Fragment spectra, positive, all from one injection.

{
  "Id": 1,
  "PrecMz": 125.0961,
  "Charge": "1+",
  "peaks": [[53.039,1],[55.018,16,"C3H3O+"],[55.055,96,"C4H7+"],[55.935,2],[56.058,3],[56.965,14],[57.034,3],[59.050,2],[67.055,19,"C5H7+"],[69.034,7,"C4H5O+"],[69.070,25,"C5H9+"],[71.952,2],[79.054,27,"C6H7+"],[81.070,48,"C6H9+"],[82.073,2],[83.049,11,"C5H7O+"],[83.086,12,"C6H11+"],[84.960,52],[91.054,4],[95.086,2],[96.081,2],[97.065,1],[97.101,42,"C7H13+"],[98.105,3],[102.970,9],[105.070,2],[107.086,22,"C8H11+"],[108.089,1],[109.065,2],[120.981,2],[125.096,100,"precursor"]]
}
C8H13O+; most likely C8H12O as [M+H]+. No structure assigned. Estimated probability 0.79. Eluted at 192 s.

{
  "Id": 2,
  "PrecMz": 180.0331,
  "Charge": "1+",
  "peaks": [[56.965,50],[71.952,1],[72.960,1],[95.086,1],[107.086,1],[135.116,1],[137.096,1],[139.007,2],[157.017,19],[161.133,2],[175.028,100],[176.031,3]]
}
Likely calcium adduct ion: CaC7H10NO2+. Estimated probability 0.60. Eluted at 193 s.

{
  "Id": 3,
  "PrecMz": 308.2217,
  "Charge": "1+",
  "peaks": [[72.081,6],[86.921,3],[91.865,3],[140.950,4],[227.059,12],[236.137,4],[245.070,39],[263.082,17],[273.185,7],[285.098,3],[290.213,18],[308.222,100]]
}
Ion formula C18H30NO3+; adduct and structure open. This scan alone may not settle the call. Eluted at 193 s.

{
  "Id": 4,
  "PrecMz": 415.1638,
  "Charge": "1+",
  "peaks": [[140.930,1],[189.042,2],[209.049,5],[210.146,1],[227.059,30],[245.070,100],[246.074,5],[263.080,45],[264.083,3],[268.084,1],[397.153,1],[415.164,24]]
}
Formula: undetermined. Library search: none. Eluted at 193 s.

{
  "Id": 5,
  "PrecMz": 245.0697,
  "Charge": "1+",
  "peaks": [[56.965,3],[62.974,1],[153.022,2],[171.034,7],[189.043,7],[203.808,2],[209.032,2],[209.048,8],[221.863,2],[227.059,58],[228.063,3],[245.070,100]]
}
Likely metal adduct ion. Estimated probability 0.92. Eluted at 193 s.

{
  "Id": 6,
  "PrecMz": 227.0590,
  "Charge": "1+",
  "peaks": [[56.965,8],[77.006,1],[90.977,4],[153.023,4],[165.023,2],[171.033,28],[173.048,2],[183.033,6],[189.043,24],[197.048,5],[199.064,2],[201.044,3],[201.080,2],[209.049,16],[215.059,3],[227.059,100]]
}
Likely metal adduct ion. Estimated probability 0.97. Eluted at 194 s.

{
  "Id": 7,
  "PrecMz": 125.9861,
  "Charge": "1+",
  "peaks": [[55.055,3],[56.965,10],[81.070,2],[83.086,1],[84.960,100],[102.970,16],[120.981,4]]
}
Likely calcium adduct ion: CaC3H4NO2+. Estimated probability 0.65. Eluted at 196 s.

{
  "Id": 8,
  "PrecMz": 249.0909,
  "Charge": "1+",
  "peaks": [[58.906,4],[93.070,4],[104.996,4],[114.126,4],[122.000,5],[157.101,5],[207.137,8],[221.096,24,"C16H13O+"],[231.080,29,"C17H11O+"],[249.090,100,"precursor"]]
}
C17H13O2+; most likely C17H12O2 as [M+H]+. No structure assigned. Estimated probability 0.79. Eluted at 197 s.

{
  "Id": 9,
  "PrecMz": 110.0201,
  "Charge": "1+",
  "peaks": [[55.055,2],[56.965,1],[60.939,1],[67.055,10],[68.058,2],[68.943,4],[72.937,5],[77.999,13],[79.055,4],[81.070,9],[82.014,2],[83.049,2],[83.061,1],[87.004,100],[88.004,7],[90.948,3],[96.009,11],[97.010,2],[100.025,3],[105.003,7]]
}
Likely magnesium adduct ion: MgC2H4N3O+. This scan alone may not settle the call. Estimated probability 0.90. Eluted at 199 s.

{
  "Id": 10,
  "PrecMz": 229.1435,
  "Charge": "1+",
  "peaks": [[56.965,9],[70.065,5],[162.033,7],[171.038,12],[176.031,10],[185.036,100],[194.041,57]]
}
Ion formula probably C12H21O4+. Another ion of the same compound would help confirm this. Much of the strong signal is not assigned to this ion. Eluted at 201 s.

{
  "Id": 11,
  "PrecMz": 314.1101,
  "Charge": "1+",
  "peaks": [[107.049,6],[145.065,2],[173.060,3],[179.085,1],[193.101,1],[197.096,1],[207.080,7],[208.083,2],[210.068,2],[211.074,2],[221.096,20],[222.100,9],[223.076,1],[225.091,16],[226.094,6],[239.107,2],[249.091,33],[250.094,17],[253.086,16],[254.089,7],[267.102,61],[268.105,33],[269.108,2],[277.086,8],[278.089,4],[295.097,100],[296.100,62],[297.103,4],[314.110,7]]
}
Ion formula probably C18H17O5+. The selected precursor is its M+1 isotope peak. Estimated probability 0.71. Eluted at 203 s.

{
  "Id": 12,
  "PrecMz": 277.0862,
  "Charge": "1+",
  "peaks": [[54.068,5],[231.082,7,"C17H11O+"],[249.092,16,"C17H13O2+"],[277.086,100,"precursor"]]
}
[M+H]+ of C18H12O3; probably Tanshinone I, Cc1coc2c1C(=O)C(=O)c1c-2ccc2c(C)cccc12 or a near isomer. Class: Prenol lipids. Estimated probability 0.88. Eluted at 205 s.
Ranked candidates for C18H12O3 [M+H]+: 48% Tanshinone I, Cc1coc2c1C(=O)C(=O)c1c-2ccc2c(C)cccc12; 8% 7-[2-(4-hydroxyphenyl)ethynyl]-2H-chromene-3-carbaldehyde, O=CC1=Cc2ccc(C#Cc3ccc(O)cc3)cc2OC1; 7% Isotanshinone II, Cc1coc2c1C(=O)C(=O)c1ccc3c(C)cccc3c1-2; 37% none of these

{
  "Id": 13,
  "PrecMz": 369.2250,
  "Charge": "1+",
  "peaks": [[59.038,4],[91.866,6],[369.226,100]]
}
Ion formula probably C18H34NaO6+. This scan alone may not settle the call. Eluted at 209 s.

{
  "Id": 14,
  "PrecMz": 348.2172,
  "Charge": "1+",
  "peaks": [[55.055,8,"C4H7+"],[55.057,2],[59.050,2,"C3H7O+"],[83.049,6,"C5H7O+"],[86.897,2],[101.060,12,"C5H9O2+"],[227.179,2,"C17H23+"],[230.154,43,"C15H20NO+"],[231.156,2],[248.166,10],[267.102,5],[273.312,2],[295.097,8],[348.217,100,"precursor"]]
}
Ion formula probably C20H30NO4+. Estimated probability 0.89. Eluted at 210 s.
Ranked candidates for C20H30NO4 [M]+: 13% O=C(O)CCCCCCCC=Cc1cccc[n+]1CCCCC(=O)O (in silico); 4% O=C(O)CCCCCCCC=Cc1ccc[n+](CCCCC(=O)O)c1 (in silico); 83% none of these

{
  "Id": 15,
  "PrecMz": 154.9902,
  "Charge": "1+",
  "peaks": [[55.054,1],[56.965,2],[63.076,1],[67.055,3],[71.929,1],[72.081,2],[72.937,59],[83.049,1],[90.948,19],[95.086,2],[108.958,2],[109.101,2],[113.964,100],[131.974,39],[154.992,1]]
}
Likely inorganic or metal-containing ion. Estimated probability 0.80. Eluted at 213 s.

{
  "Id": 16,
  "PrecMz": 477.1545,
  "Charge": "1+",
  "peaks": [[91.865,4],[251.069,5],[274.129,3],[330.053,3],[331.254,3],[353.116,5,"C24H17O3+"],[371.128,4],[381.113,4],[387.098,3],[395.129,7,"C26H19O4+"],[413.138,10,"C26H21O5+"],[414.143,3],[423.123,100,"C27H19O5+"],[424.127,13],[441.132,14,"C27H21O6+"],[459.143,16,"C27H23O7+"]]
}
C27H25O8+; most likely C27H24O8 as [M+H]+. No structure assigned. Estimated probability 0.90. Eluted at 214 s.

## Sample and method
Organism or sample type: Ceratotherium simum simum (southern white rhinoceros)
Instrument: Q Exactive
Sample metadata: extract: methanol-water (1:1); latitude and longitude as deposited: 32.88 N, 117.23 W; setting: zoo; material: feces; health: healthy; sex: female; method: C18 reverse phase, positive ESI, Q Exactive
Study: SD Zoo - Rhino fecal samples 2019
Keywords: Rhino, fecal
